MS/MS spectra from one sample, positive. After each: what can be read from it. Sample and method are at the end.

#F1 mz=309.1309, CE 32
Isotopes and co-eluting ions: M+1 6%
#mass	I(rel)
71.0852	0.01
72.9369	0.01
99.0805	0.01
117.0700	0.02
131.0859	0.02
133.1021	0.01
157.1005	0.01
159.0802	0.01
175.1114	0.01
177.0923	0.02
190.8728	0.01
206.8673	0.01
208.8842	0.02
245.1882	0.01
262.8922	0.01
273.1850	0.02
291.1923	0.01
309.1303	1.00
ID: Ion formula probably C14H22NaO6+. This spectrum alone may not be enough to confirm it. Observed at 11.6 min.

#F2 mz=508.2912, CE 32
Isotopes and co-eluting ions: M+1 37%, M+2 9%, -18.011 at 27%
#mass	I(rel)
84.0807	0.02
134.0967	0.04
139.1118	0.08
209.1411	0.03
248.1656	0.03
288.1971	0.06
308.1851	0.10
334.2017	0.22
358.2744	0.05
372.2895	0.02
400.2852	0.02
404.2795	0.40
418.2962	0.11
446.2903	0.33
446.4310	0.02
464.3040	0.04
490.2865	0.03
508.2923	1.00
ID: Ion formula probably C27H42NO8+. Estimated probability 0.73. Observed at 11.5 min.
Peak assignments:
- 508.2923 C27H42NO8+ (precursor)
- 446.2903 C26H40NO5+ loss of CH2O3
- 418.2962 C25H40NO4+ loss of C2H2O4
- 404.2795 C24H38NO4+
- 400.2852 C25H38NO3+
- 372.2895 C24H38NO2+
- 358.2744 C23H36NO2+
- 334.2017 C19H28NO4+
- 308.1851 C17H26NO4+
- 288.1971 C18H26NO2+
- 248.1656 C15H22NO2+
- 139.1118 C9H15O+
- 134.0967 C9H12N+
- 84.0807 C5H10N+

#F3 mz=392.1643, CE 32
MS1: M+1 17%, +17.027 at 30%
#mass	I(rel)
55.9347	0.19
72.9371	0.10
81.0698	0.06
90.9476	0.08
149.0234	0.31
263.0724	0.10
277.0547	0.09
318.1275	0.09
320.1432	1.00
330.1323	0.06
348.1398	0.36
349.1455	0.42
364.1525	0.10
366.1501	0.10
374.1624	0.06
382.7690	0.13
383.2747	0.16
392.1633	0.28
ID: Candidate ion formulas, none certain: C27H22NO2+, score 0.54. Assuming C27H22NO2+: peaks explained: 366.1501 C25H20NO2+, 348.1398 C25H18NO+, 320.1432 C24H18N+, 318.1275 C24H16N+, 81.0698 C6H9+. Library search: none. Observed at 11.9 min.

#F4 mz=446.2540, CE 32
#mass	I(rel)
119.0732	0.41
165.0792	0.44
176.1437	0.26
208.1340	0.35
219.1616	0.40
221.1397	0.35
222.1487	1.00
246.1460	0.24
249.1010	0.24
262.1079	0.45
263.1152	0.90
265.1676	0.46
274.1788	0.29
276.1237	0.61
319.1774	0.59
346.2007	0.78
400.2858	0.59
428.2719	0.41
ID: No formula scored well. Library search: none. The spectrum may be mixed. Observed at 11.8 min.

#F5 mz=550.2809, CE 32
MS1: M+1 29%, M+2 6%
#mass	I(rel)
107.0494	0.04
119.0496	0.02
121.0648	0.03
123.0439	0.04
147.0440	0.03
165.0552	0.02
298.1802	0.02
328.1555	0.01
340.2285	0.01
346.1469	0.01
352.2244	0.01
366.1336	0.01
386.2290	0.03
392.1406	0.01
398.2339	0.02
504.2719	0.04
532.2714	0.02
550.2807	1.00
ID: Ion formula probably C32H40NO7+. Estimated probability 0.51. Observed at 11.6 min.
Peak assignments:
- 550.2807 C32H40NO7+ (precursor)
- 532.2714 C32H38NO6+ loss of H2O
- 398.2339 C24H32NO4+
- 386.2290 C20H34O7+•
- 366.1336 C21H20NO5+
- 352.2244 C20H32O5+•
- 340.2285 C22H30NO2+
- 328.1555 C19H22NO4+
- 298.1802 C19H24NO2+
- 165.0552 C9H9O3+
- 147.0440 C9H7O2+
- 123.0439 C7H7O2+
- 121.0648 C8H9O+
- 119.0496 C8H7O+
- 107.0494 C7H7O+

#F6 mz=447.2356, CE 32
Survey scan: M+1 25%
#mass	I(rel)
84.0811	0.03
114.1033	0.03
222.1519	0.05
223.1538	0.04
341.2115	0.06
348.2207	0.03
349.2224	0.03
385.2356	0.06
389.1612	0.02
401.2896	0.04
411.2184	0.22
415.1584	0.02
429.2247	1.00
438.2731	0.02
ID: Precursor loses H2O to 429.2247. No formula scored well. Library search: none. Observed at 11.6 min.

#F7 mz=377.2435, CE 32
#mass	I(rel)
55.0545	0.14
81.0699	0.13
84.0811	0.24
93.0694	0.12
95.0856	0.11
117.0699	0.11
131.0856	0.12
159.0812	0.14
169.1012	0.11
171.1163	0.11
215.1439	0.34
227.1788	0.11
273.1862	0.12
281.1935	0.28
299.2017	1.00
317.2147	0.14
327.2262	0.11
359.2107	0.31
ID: Ion formula probably C21H33N2O4+. Estimated probability 0.76. The spectrum may be mixed. Observed at 11.8 min.
Peak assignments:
- 359.2107 C21H29NO4+•
- 299.2017 C20H27O2+ loss of CH6N2O2
- 227.1788 C17H23+
- 215.1439 C15H19O+
- 171.1163 C13H15+
- 169.1012 C13H13+
- 159.0812 C11H11O+
- 131.0856 C10H11+
- 117.0699 C9H9+
- 95.0856 C7H11+
- 93.0694 C7H9+
- 84.0811 C5H10N+
- 81.0699 C6H9+
- 55.0545 C4H7+

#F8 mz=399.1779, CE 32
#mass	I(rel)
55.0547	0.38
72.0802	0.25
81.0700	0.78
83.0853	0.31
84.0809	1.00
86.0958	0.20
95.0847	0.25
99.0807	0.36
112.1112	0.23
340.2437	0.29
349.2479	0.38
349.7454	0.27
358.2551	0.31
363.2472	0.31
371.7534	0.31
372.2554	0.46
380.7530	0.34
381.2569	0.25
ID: Small ions: 99.0807 C6H11O+, 84.0809 C5H10N+, 83.0853 C6H11+, 81.0700 C6H9+, 55.0547 C4H7+. No formula scored well. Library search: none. The spectrum may be mixed. Observed at 11.5 min.

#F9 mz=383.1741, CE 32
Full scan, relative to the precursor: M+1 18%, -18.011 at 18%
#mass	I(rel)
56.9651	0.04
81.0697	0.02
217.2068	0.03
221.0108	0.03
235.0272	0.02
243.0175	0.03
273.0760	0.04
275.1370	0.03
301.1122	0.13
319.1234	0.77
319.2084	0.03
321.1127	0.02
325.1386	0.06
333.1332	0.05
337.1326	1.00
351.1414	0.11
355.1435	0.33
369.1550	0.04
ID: Precursor loses C2H4 to 355.1435, C2H6O to 337.1326. No formula scored well. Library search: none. Observed at 11.7 min.

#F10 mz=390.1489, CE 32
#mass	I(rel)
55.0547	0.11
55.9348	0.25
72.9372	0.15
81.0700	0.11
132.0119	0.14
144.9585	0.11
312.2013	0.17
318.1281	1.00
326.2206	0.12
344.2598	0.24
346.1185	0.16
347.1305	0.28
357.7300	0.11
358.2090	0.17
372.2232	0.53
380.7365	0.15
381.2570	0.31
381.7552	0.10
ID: Small ions: 81.0700 C6H9+, 55.0547 C4H7+. No formula scored well. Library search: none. The spectrum may be mixed. Observed at 11.9 min.

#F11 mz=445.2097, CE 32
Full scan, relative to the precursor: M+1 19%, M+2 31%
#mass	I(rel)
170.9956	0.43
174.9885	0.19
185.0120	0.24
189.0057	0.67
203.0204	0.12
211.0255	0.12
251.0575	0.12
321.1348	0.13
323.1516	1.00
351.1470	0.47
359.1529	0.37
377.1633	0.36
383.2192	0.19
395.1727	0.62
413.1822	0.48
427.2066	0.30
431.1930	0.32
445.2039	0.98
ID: Candidate ion formulas, none certain: C21H34ClN2O6+, score 0.23. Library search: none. Observed at 11.9 min.

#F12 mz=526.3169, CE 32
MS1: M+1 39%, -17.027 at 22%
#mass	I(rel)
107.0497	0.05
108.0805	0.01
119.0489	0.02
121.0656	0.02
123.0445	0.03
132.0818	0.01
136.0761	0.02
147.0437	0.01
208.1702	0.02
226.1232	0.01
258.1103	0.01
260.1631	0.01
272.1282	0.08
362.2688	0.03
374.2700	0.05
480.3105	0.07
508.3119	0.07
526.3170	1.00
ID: Ion formula probably C31H44NO6+. Estimated probability 0.66. Observed at 11.6 min.
Peak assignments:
- 526.3170 C31H44NO6+ (precursor)
- 480.3105 C30H42NO4+ loss of CH2O2
- 374.2700 C23H36NO3+
- 362.2688 C22H36NO3+
- 272.1282 C16H18NO3+
- 258.1103 C12H18O6+•
- 226.1232 C15H16NO+
- 208.1702 C13H22NO+
- 147.0437 C9H7O2+
- 136.0761 C8H10NO+
- 132.0818 C9H10N+
- 123.0445 C7H7O2+
- 121.0656 C8H9O+
- 119.0489 C8H7O+
- 108.0805 C7H10N+
- 107.0497 C7H7O+

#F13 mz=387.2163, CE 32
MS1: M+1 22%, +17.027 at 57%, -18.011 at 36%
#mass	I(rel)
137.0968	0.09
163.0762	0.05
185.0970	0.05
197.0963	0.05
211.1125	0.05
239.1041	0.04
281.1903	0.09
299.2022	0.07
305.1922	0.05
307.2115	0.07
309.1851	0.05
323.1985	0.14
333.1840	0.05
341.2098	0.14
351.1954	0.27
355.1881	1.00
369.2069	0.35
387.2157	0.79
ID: Ion formula probably C23H31O5+. This scan alone may not settle the call. Observed at 11.6 min.

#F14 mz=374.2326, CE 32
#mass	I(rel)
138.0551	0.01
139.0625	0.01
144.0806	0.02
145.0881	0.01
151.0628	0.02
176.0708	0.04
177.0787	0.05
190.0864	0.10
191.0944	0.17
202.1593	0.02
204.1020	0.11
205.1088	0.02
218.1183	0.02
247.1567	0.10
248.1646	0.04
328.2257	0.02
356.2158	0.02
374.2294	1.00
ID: Candidate ion formulas, none certain: C22H32NO4+, score 0.94. Assuming C22H32NO4+: assigned ions: 248.1646 C15H22NO2+, 218.1183 C13H16NO2+, 204.1020 C12H14NO2+, 202.1593 C14H20N+, 190.0864 C11H12NO2+, 176.0708 C10H10NO2+, 144.0806 C10H10N+, 138.0551 C7H8NO2+. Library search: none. The spectrum may be mixed. Observed at 11.8 min.

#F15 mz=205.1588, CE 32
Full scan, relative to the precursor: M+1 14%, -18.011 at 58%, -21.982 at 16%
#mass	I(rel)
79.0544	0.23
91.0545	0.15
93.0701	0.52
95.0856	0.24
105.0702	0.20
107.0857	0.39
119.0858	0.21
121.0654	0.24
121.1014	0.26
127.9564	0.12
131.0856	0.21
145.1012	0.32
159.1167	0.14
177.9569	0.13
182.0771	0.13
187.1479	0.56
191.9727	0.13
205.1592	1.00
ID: Tentatively the lipid FA 14:3 (C14H22O2, [M+H-H2O]+). Estimated probability 0.50. Observed at 11.9 min.
Peak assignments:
- 205.1592 C14H21O+ (precursor)
- 187.1479 C14H19+ loss of H2O
- 159.1167 C12H15+ loss of C2H6O
- 145.1012 C11H13+ loss of C3H8O
- 131.0856 C10H11+ loss of C4H10O
- 121.1014 C9H13+ loss of C5H8O
- 121.0654 C8H9O+ loss of C6H12
- 119.0858 C9H11+ loss of C5H10O
- 107.0857 C8H11+ loss of C6H10O
- 105.0702 C8H9+
- 95.0856 C7H11+
- 93.0701 C7H9+
- 91.0545 C7H7+
- 79.0544 C6H7+

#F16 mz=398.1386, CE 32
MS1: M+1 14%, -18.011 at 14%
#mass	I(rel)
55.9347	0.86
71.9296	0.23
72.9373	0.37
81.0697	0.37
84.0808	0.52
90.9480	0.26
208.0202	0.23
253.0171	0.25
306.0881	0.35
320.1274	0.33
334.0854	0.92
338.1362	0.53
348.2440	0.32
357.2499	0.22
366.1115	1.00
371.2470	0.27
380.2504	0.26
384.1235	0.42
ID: Precursor loses CH4O to 366.1115. Small ions: 84.0808 C5H10N+, 81.0697 C6H9+. No formula scored well. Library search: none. Observed at 11.7 min.

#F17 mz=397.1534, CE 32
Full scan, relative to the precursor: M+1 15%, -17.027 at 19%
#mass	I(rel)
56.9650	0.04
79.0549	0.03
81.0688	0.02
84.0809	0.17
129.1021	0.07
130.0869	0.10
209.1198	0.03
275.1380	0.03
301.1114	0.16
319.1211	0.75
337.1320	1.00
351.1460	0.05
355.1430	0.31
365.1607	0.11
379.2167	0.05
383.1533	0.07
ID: Precursor loses C2H2O to 355.1430, C2H4O2 to 337.1320. Small ions: 130.0869 C6H12NO2+, 129.1021 C6H13N2O+, 84.0809 C5H10N+. No formula scored well. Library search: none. Observed at 11.7 min.

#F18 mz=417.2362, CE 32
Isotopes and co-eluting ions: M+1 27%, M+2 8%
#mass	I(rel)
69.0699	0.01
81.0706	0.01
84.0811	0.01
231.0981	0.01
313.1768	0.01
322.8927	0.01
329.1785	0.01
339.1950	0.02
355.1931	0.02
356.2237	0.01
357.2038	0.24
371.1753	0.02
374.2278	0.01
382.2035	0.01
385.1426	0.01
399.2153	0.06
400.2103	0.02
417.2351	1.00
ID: Candidate ion formulas, none certain: C21H34N2NaO5+, score 0.11. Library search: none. Observed at 11.7 min.

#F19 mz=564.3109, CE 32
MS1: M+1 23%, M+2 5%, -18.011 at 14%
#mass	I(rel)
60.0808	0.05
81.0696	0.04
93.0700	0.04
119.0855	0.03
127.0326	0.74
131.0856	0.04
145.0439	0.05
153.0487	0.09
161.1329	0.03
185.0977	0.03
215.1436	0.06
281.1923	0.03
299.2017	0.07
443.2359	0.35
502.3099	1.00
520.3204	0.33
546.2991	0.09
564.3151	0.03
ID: Precursor loses CO2 to 520.3204. Candidate ion formulas, none certain: C29H46N3O6S+, score 0.68. If right, neutral C29H45N3O6S, [M+H]+. Assuming C29H46N3O6S+: assigned ions: 546.2991 C29H44N3O5S+, 520.3204 C28H46N3O4S+, 502.3099 C28H44N3O3S+, 443.2359 C25H35N2O3S+, 299.2017 C20H27O2+, 215.1436 C15H19O+, 153.0487 C7H9N2S+, 145.0439 C5H9N2OS+, 127.0326 C5H7N2S+, 93.0700 C7H9+, 60.0808 C3H10N+. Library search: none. Observed at 11.9 min.

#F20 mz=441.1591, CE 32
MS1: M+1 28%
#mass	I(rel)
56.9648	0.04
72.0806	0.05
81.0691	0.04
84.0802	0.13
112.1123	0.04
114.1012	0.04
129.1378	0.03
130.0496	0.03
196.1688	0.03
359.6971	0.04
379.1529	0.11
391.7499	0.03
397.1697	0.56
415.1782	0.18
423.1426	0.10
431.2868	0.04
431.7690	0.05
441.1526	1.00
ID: Precursor loses CO2 to 397.1697. Small ions: 130.0496 C5H8NO3+, 112.1123 C7H14N+, 72.0806 C4H10N+. No formula scored well. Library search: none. Observed at 11.5 min.

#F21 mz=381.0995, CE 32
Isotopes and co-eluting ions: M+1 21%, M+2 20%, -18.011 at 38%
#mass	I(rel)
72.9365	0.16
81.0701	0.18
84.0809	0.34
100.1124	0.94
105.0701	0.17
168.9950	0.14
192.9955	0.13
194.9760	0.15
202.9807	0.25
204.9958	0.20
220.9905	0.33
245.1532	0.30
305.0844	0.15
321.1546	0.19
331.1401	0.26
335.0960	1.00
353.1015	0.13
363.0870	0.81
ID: Small ions: 105.0701 C8H9+, 100.1124 C6H14N+, 84.0809 C5H10N+, 81.0701 C6H9+. No formula scored well. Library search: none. Observed at 11.7 min.

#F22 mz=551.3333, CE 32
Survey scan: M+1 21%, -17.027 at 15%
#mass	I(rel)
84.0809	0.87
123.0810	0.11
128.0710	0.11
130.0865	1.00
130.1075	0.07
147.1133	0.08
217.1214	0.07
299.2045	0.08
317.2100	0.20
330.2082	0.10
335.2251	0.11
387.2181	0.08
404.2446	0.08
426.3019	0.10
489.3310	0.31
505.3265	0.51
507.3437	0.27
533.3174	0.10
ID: Precursor loses CO2 to 507.3437. Small ions: 147.1133 C6H15N2O2+, 130.0865 C6H12NO2+, 128.0710 C6H10NO2+, 123.0810 C8H11O+, 84.0809 C5H10N+. No formula scored well. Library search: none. Observed at 11.8 min.

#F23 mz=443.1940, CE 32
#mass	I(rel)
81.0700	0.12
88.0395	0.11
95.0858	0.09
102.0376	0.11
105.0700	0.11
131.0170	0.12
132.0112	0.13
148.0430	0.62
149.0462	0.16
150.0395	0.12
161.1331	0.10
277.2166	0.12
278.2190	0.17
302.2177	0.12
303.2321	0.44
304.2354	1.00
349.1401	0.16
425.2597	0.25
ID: Small ions: 161.1331 C12H17+, 105.0700 C8H9+, 95.0858 C7H11+, 88.0395 C3H6NO2+, 81.0700 C6H9+. No formula scored well. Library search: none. The spectrum may be mixed. Observed at 11.9 min.

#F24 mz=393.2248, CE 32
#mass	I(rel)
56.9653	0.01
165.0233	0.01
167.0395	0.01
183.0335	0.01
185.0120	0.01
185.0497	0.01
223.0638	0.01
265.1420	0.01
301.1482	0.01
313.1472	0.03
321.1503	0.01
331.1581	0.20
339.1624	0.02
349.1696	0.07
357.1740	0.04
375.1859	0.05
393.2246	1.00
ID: The ion is C20H34NaO6+. This scan alone may not settle the call. The spectrum may be mixed. Observed at 11.9 min.

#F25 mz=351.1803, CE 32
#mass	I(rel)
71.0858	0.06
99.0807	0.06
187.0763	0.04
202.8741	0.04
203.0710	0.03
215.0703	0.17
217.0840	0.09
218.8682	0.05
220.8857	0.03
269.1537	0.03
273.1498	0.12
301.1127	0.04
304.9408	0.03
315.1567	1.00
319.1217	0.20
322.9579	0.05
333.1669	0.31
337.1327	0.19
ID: Ion formula probably C19H27O6+. This spectrum alone may not be enough to confirm it. The spectrum may be mixed. Observed at 11.7 min.

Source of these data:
Organism or sample type: Homo sapiens
Instrument: Thermo Q Exactive HF-X Orbitrap
Run details: birth outcome: Live birth; material: seminal plasma; clinical group: low semen quality; chromatography: Reversed phase; Acquity UPLC HSS T3 C18 (100 x 2.1mm, 1.8um); seminal quality: LSQ
Project: Sperm Environmental Epigenetics and Development Study (SEEDS)
Repository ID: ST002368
